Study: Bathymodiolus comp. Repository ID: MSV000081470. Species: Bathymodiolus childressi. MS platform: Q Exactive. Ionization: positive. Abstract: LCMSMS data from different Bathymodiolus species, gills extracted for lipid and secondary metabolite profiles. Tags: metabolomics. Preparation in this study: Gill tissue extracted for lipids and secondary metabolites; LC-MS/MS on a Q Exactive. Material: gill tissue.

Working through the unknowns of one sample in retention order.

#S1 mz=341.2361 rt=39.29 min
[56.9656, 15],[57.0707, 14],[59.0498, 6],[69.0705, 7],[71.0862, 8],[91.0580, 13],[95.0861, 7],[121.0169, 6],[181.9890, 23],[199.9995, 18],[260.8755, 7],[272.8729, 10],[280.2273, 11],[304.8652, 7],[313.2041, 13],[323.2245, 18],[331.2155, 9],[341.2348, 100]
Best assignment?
By mass alone: 95.0861 C7H11+, 71.0862 C5H11+, 69.0705 C5H9+, 59.0498 C3H7O+. No confident formula. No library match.

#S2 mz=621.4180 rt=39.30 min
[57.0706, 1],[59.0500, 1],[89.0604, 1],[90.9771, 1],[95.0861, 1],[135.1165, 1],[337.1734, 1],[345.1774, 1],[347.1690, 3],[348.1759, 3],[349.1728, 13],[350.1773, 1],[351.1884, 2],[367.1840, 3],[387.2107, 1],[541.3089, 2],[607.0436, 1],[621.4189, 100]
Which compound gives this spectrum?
Ion formula C30H62NaO11+; adduct and structure open. This ion alone may not settle the call.

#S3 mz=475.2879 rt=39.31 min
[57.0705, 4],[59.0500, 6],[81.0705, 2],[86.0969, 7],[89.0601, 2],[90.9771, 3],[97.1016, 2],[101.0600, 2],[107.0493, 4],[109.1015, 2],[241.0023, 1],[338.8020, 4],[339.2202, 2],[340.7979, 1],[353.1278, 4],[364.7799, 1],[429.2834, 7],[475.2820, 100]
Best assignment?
Neutral losses: CH2O2 to 429.2834. By mass alone: 109.1015 C8H13+, 107.0493 C7H7O+, 101.0600 C5H9O2+, 97.1016 C7H13+, 89.0601 C4H9O2+, 86.0969 C5H12N+, 81.0705 C6H9+, 57.0705 C4H9+. No confident formula. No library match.
